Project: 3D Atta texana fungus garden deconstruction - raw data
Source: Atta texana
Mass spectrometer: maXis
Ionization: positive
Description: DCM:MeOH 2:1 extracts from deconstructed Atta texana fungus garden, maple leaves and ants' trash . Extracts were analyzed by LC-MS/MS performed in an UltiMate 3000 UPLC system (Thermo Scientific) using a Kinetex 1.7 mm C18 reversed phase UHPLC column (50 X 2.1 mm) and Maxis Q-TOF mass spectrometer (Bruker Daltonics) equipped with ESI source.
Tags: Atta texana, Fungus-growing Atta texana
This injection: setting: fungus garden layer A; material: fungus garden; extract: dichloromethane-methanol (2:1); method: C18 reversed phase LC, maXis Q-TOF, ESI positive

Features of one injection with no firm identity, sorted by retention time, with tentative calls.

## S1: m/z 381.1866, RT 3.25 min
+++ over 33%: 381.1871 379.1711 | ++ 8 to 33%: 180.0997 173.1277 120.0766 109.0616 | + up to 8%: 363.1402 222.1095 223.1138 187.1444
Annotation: No annotation.

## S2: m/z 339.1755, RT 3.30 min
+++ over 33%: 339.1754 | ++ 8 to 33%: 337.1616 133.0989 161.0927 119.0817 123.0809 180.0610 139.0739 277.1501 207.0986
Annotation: Small ions: 123.0809 C8H11O+, 119.0817 C4H11N2O2+.

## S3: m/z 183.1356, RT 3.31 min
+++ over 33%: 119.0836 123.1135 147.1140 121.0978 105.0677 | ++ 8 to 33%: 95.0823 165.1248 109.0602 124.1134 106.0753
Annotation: Losses from the precursor: H2O to 165.1248, 2 H2O to 147.1140, C2H4O2 to 123.1135.

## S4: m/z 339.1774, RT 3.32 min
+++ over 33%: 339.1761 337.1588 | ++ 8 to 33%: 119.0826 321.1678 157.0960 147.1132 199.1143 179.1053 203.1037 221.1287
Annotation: Losses from the precursor: H2O to 321.1678.

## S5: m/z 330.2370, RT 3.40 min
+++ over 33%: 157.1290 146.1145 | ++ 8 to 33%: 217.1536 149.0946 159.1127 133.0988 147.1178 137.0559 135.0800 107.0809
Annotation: Small ions: 159.1127 C7H15N2O2+, 107.0809 C3H11N2O2+.

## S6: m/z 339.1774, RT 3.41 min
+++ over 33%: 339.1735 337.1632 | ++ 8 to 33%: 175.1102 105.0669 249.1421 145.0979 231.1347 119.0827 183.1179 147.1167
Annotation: Small ions: 147.1167 C11H15+.

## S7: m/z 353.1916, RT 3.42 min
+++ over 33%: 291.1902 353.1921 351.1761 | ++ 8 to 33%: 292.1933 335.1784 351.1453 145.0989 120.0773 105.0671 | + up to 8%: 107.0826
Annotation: Ion formula probably C17H30NaO6+. This scan alone may not settle the call.

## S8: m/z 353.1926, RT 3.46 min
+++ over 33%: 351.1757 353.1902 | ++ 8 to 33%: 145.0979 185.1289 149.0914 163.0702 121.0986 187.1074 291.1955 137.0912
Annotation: Small ions: 149.0914 C5H13N2O3+.

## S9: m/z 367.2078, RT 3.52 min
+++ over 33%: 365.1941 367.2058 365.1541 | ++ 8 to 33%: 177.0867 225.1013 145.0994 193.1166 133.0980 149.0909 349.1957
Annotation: No annotation.

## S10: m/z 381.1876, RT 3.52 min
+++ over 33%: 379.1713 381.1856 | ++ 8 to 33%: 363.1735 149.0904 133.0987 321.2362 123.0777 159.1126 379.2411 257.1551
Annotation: Not annotated.

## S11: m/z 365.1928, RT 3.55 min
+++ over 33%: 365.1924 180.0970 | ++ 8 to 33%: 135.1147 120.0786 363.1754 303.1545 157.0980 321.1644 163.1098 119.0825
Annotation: Ion formula probably C18H30NaO6+.
Fragment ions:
- 163.1098: C9H16NaO+
- 365.1924: precursor

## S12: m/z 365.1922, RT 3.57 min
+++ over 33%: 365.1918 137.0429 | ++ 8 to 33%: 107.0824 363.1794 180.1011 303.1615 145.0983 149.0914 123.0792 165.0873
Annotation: Small ions: 149.0914 C5H13N2O3+.

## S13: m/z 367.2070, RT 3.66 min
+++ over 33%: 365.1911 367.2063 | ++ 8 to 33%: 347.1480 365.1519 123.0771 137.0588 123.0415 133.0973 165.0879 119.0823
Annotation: Ranked ion formulas (unconfirmed): C15H31N2O8+ (53% of fragment height). Small ions: 133.0973 C5H13N2O2+.

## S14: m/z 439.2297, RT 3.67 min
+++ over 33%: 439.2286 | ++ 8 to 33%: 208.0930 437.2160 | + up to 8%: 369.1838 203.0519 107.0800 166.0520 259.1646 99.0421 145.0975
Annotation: Ion formula probably C21H36NaO8+. This scan alone may not settle the call.

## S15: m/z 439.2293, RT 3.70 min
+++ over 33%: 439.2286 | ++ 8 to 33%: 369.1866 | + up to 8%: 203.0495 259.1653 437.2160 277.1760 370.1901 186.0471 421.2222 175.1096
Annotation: Ion formula probably C21H36NaO8+.
Fragment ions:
- 175.1096: C10H16NaO+
- 259.1653: C15H24NaO2+
- 277.1760: C15H26NaO3+
- 369.1866: C17H30NaO7+
- 439.2286: precursor

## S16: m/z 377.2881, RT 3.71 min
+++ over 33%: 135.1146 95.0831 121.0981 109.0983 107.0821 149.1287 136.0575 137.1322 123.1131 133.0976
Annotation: Small ions: 137.1322 C10H17+.

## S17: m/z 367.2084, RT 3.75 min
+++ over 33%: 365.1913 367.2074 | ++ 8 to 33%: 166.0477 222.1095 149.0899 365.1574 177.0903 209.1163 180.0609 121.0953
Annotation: No confident match or formula.

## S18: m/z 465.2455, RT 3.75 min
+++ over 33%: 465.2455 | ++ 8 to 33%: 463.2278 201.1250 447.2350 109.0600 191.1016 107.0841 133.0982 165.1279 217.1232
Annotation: Ion formula probably C23H38NaO8+. This scan alone may not settle the call.

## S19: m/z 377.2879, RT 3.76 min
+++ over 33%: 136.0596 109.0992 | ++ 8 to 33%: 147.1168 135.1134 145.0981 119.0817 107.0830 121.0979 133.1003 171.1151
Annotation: Small ions: 147.1168 C11H15+, 133.1003 C10H13+, 119.0817 C4H11N2O2+.

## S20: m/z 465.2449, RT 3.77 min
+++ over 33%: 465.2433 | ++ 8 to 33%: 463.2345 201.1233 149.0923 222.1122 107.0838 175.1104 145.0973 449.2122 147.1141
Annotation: Ion formula probably C23H38NaO8+. This scan alone may not settle the call.

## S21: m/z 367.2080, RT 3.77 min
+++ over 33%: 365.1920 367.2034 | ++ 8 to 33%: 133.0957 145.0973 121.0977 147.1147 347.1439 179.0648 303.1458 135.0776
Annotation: Small ions: 145.0973 C6H13N2O2+.

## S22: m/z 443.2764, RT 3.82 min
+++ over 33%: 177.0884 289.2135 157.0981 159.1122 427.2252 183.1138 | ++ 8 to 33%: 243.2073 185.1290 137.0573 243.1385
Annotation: Ion formula probably C25H40NaO5+.
Fragment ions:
- 137.0573: C6H10NaO2+
- 177.0884: C9H14NaO2+
- 243.1385: C16H19O2+
- 289.2135: C17H30NaO2+
Candidates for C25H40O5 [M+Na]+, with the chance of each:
- COC(=O)CCC(C)C1CCC2C3C(O)CC4CC(O)CCC4(C)C3CC(=O)C12C (14%)
- none of these (86%)

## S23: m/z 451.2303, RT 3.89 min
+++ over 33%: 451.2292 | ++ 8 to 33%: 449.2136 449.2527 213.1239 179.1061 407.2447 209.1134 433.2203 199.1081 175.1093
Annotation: Ion formula probably C22H36NaO8+.

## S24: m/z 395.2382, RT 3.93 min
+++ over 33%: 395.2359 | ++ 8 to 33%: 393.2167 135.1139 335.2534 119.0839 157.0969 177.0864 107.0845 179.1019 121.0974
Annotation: Small ions: 121.0974 C4H13N2O2+.

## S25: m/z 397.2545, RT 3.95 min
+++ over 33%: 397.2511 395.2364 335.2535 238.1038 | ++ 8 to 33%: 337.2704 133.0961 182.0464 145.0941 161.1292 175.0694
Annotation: Ranked ion formulas (unconfirmed): C17H37N2O8+ (49% of fragment height).

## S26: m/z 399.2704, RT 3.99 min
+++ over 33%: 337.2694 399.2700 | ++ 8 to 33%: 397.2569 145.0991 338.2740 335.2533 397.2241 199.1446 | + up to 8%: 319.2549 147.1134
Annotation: Ion formula probably C20H40NaO6+. This scan alone may not settle the call.
Fragment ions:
- 337.2694: C19H38NaO3+
- 399.2700: precursor

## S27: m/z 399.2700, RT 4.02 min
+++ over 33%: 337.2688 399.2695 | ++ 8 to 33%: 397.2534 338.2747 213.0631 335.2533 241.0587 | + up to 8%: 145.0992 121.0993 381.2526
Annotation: Ion formula probably C20H40NaO6+. This scan alone may not settle the call.

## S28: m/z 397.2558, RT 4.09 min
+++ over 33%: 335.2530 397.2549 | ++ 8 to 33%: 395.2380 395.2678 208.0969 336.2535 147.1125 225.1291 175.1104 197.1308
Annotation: Small ions: 147.1125 C6H15N2O2+.

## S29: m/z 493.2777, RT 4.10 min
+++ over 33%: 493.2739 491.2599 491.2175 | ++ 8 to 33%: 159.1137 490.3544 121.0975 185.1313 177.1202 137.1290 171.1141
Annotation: Ion formula probably C25H42NaO8+. This scan alone may not settle the call.

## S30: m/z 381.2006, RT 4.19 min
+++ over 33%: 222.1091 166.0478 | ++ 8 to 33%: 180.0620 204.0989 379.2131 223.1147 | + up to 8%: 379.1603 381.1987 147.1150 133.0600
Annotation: Ranked ion formulas (unconfirmed): C19H29N2O6+ (68% of fragment height).
